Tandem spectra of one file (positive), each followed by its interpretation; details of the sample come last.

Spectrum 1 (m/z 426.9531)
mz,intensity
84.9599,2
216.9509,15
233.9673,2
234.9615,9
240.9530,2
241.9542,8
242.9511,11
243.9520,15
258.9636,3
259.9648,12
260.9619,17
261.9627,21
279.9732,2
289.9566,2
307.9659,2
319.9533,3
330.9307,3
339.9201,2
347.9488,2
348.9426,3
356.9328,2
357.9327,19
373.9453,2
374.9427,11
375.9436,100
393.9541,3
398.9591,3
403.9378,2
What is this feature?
Likely inorganic or metal-containing ion. Estimated probability 0.80. tR 0.6 min.

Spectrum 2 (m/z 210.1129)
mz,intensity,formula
84.0810,3,C5H10N+
87.0442,4,C4H7O2+
91.0543,4,C7H7+
100.0757,6,C5H10NO+
105.0699,4,C8H9+
136.0761,6,C8H10NO+
136.1124,5,C9H14N+
139.0865,3,
148.0759,4,C9H10NO+
148.1122,5,C10H14N+
150.0558,3,C8H8NO2+
150.0913,10,C9H12NO+
150.1278,8,
151.0751,7,C9H11O2+
151.0866,7,
152.1072,3,C9H14NO+
164.0703,4,C9H10NO2+
164.1070,14,C10H14NO+
164.1434,7,
166.0862,3,C9H12NO2+
174.0915,8,C11H12NO+
178.0858,15,C10H12NO2+
178.1221,6,
192.0648,6,
192.1014,47,C11H14NO2+
192.1376,19,
193.1096,11,C11H15NO2+•
210.1127,100,C11H16NO3+ precursor
What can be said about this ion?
Likely formula C11H15NO3 ([M+H]+, ion C11H16NO3+). Estimated probability 0.72. tR 0.7 min.

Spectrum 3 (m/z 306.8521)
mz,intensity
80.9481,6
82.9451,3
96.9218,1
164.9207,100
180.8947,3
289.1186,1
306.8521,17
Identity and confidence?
Likely inorganic or metal-containing ion. Estimated probability 0.80. tR 0.7 min.

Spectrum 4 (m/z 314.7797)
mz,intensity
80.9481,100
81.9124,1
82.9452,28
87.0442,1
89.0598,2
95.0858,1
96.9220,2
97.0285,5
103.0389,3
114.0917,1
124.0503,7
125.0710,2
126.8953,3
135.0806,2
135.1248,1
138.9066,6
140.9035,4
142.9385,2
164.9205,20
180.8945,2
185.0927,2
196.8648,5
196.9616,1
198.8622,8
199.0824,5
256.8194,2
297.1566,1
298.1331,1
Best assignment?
Likely inorganic or metal-containing ion. Estimated probability 0.80. tR 0.8 min.

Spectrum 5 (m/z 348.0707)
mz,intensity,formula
83.0497,1,
84.0810,2,
86.0965,1,
89.9943,1,
97.0285,4,
100.0758,1,
110.0601,2,
120.0813,1,
125.0709,1,
128.0706,2,
136.0620,100,C5H6N5+ protonated adenine
151.0872,1,
164.9946,1,
213.1607,1,
245.2232,1,
256.1421,1,
295.1180,1,
330.1690,3,
331.1497,2,
331.1896,1,
348.0746,8,C10H15N5O7P+ precursor
What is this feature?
Likely adenosine 5'-monophosphate, Nc1ncnc2c1ncn2C1OC(COP(=O)(O)O)C(O)C1O (C10H14N5O7P, [M+H]+). Estimated probability 0.77. tR 0.9 min.
Structure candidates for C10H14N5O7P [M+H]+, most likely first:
- adenosine 5'-monophosphate, Nc1ncnc2c1ncn2C1OC(COP(=O)(O)O)C(O)C1O: 77%
- 2'-Adenylic acid, Nc1ncnc2c1ncn2C1OC(CO)C(O)C1OP(=O)(O)O: 5%
- 3'-AMP, Nc1ncnc2c1ncn2C1OC(CO)C(OP(=O)(O)O)C1O: 4%
- 7-(5-O-phosphono-ribofuranosyl)-7H-purin-2-amine, N=c1nc2ncn(C3OC(COP(=O)(O)O)C(O)C3O)c2c[nH]1: 3%
- other: 11%

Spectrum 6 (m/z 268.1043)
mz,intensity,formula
81.0339,5,C5H5O+
84.0811,6,C5H10N+
85.0288,12,C4H5O2+
97.0286,9,C5H5O2+
110.0602,5,C6H8NO+
111.0443,7,C6H7O2+
124.0392,12,C6H6NO2+
124.0758,6,C7H10NO+
125.0710,6,C6H9N2O+
127.0393,10,C6H7O3+
136.0620,100,C5H6N5+
152.0566,9,C5H6N5O+
159.0659,8,
166.0725,9,C6H8N5O+
166.0862,5,
195.1129,6,
208.0972,7,
209.0382,6,
209.0932,12,
209.1288,26,
215.0544,6,
223.1079,16,
232.1344,5,
250.1179,15,
250.1452,13,
251.1053,11,
251.1393,7,
268.1049,13,C10H14N5O4+ precursor
Which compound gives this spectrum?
Best ion formula, uncertain: C10H14N5O4+. Estimated probability 0.63. tR 0.9 min.
Structure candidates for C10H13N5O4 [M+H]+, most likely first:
- 2-(hydroxymethyl)-5-(2-imino-1H-purin-9-yl)oxolane-3,4-diol, N=c1nc2c(c[nH]1)ncn2C1OC(CO)C(O)C1O: 14%
- Adenosine, Nc1ncnc2c1ncn2C1OC(CO)C(O)C1O: 6%
- other: 80%

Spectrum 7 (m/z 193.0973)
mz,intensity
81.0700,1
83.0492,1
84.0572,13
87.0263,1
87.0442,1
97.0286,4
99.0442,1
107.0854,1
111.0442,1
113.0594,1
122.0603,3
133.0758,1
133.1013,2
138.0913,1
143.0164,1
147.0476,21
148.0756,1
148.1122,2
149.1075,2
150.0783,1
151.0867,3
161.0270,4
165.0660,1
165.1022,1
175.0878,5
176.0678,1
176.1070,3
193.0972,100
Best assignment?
Best ion formula, uncertain: C10H13N2O2+. tR 1.0 min.

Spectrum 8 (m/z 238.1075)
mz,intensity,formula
83.0493,1,
84.0571,2,
85.0284,1,
97.0285,2,
99.0442,3,
108.0809,2,
111.0442,2,
124.0760,4,
125.0598,1,
132.0807,2,
136.0759,3,
147.0475,6,
147.0639,4,
160.0759,3,
165.1023,1,
171.0653,3,
178.0865,100,C10H12NO2+
179.0819,1,
185.0806,2,
192.1004,2,
193.0529,5,
193.0975,3,
203.0917,1,
220.0977,3,
220.1127,2,
220.1347,3,
221.0914,3,
238.1079,100,C12H16NO4+ precursor
Annotation?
Likely formula C12H15NO4 ([M+H]+, ion C12H16NO4+). Estimated probability 0.90. tR 1.0 min.

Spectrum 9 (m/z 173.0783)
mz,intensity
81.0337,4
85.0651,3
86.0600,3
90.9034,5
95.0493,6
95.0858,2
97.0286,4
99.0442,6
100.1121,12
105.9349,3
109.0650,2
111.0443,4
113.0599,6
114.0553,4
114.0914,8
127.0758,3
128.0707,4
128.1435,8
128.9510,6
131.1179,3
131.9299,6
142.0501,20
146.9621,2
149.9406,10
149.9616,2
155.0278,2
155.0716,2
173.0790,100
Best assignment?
Best ion formula, uncertain: C6H14NaO4+. tR 1.1 min.

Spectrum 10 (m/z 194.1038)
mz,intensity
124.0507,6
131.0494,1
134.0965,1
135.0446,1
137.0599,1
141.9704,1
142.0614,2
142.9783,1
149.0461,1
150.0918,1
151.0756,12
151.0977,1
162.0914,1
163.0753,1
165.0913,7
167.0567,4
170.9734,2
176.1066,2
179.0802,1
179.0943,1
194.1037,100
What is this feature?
Likely formula C8H11N5O ([M+H]+, ion C8H12N5O+). tR 1.1 min.

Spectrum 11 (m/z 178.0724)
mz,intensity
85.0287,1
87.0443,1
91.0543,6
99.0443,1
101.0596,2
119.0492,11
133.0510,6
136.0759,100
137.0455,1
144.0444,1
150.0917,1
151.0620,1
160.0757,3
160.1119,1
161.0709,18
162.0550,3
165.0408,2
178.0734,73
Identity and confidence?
Best ion formula, uncertain: C7H8N5O+. This spectrum alone may not be enough to confirm it. tR 1.1 min.

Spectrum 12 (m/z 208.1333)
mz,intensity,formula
81.0336,2,C5H5O+
85.0286,3,C4H5O2+
95.0492,1,C6H7O+
99.0441,6,C5H7O2+
101.0600,1,C5H9O2+
110.0604,1,C6H8NO+
113.0600,3,C6H9O2+
126.0914,1,C7H12NO+
127.0389,2,
127.0753,2,C7H11O2+
131.0492,1,C9H7O+
141.0546,3,
148.0756,2,C9H10NO+
148.1119,1,C10H14N+
159.0660,1,
162.0911,4,C10H12NO+
163.0614,1,
163.0859,1,
173.0812,5,
176.0824,4,C11H12O2+•
177.0657,1,
180.0653,1,
180.1017,2,C10H14NO2+
190.0847,7,
190.1222,6,C12H16NO+
191.0932,1,
195.0766,2,
208.1333,100,C12H18NO2+ precursor
Which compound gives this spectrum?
Composition C12H18NO2+; not identified further. Estimated probability 1.00. tR 1.1 min.

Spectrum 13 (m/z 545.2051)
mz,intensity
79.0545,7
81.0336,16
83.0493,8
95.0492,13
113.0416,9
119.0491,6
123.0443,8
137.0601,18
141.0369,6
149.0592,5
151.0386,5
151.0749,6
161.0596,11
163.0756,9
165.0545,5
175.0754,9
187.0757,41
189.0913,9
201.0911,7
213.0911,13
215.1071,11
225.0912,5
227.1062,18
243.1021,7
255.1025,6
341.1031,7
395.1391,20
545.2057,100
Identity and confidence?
Fragments with one fitting formula: 137.0601 C8H9O2+, 123.0443 C7H7O2+, 95.0492 C6H7O+, 83.0493 C5H7O+, 81.0336 C5H5O+, 79.0545 C6H7+. tR 1.2 min.

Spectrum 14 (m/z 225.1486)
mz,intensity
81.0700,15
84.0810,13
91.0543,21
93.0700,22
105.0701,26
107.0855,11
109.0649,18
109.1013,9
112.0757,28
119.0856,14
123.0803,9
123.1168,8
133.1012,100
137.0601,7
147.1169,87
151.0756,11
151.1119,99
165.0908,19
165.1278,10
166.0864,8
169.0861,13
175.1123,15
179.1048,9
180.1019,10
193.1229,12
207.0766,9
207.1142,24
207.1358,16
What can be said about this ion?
Losses from the precursor: CH4O to 193.1229, C4H8 to 169.0861. Fragments with one fitting formula: 169.0861 C9H13O3+, 166.0864 C9H12NO2+, 165.1278 C11H17O+, 151.1119 C10H15O+, 151.0756 C9H11O2+, 147.1169 C11H15+, 137.0601 C8H9O2+, 123.1168 C9H15+, 123.0803 C8H11O+, 119.0856 C9H11+, 109.1013 C8H13+, 109.0649 C7H9O+, 107.0855 C8H11+, 105.0701 C8H9+, 93.0700 C7H9+, 91.0543 C7H7+, 81.0700 C6H9+. Commonly read as 91.0543 (benzyl or tropylium), though other structures fit. tR 1.2 min.

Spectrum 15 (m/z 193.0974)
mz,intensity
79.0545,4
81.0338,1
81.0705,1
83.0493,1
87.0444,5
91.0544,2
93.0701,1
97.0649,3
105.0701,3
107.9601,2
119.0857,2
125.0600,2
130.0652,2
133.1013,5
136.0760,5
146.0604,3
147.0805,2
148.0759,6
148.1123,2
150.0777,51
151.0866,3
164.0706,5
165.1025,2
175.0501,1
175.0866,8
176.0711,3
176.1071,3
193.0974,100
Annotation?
Best ion formula, uncertain: C10H13N2O2+. tR 1.8 min.

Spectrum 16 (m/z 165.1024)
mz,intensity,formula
81.0702,2,
83.0494,1,
89.0599,6,
91.0545,2,
94.0653,26,C6H8N+ from *c1ccccc1N
95.0492,1,
101.0598,1,
103.0755,2,
105.0699,2,
106.0653,4,C7H8N+
107.0857,2,
109.0651,2,
118.0653,22,C8H8N+
119.0857,2,
120.0445,2,
120.0810,2,
123.0555,2,
123.0807,2,
130.0653,21,C9H8N+
136.0759,100,C8H10NO+
137.0962,1,
147.0646,1,
147.0803,2,
147.0917,1,
147.1169,2,
148.0394,1,
148.0759,56,C9H10NO+
165.1025,98,C9H13N2O+ precursor
What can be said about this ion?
Likely Kynuramine, NCCC(=O)c1ccccc1N (C9H12N2O, [M+H]+). Estimated probability 0.80. tR 1.8 min.
Structure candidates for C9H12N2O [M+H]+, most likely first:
- Kynuramine, NCCC(=O)c1ccccc1N: 80%
- other: 20%

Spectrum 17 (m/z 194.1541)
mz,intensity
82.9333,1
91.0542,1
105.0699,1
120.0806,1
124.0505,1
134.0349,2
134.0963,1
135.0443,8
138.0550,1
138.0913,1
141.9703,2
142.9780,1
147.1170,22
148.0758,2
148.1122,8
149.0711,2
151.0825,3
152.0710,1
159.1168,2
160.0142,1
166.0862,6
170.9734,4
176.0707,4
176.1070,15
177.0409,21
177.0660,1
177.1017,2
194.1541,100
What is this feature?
Likely formula C12H19NO ([M+H]+, ion C12H20NO+). tR 1.8 min.

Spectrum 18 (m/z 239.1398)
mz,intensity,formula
87.0442,2,
89.0598,100,
107.0704,1,
119.0860,1,
133.0860,45,
138.0912,1,
151.0969,3,
161.0962,1,
165.1026,1,
175.1236,2,
177.1127,4,
193.1348,2,
194.0810,1,
195.1232,3,
203.1200,1,
211.1445,1,
221.0961,2,
221.1294,6,C12H17N2O2+
222.1110,2,
239.1408,26,C12H19N2O3+ precursor
Which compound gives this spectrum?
Likely formula C12H18N2O3 ([M+H]+, ion C12H19N2O3+). Estimated probability 0.86. tR 2.0 min.
Structure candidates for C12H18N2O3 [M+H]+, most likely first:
- Secobarbital, C=CCC1(C(C)CCC)C(O)=NC(=O)N=C1O: 15%
- other: 85%

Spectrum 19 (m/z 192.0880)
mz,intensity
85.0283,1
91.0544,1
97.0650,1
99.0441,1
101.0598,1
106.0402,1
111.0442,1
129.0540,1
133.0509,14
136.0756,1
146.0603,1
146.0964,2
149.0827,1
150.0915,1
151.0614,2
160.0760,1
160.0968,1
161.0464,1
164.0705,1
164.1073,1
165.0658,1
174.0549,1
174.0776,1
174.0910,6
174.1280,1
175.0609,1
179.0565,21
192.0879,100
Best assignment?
Likely formula C8H9N5O ([M+H]+, ion C8H10N5O+). tR 2.1 min.

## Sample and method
Source given for the study: Ocean Environmental Samples
Mass spectrometer: Q Exactive
Sample: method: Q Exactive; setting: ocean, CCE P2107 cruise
Dataset: 220420 CCEP2107JA EnvMetabOrbi
Keywords: Ocean
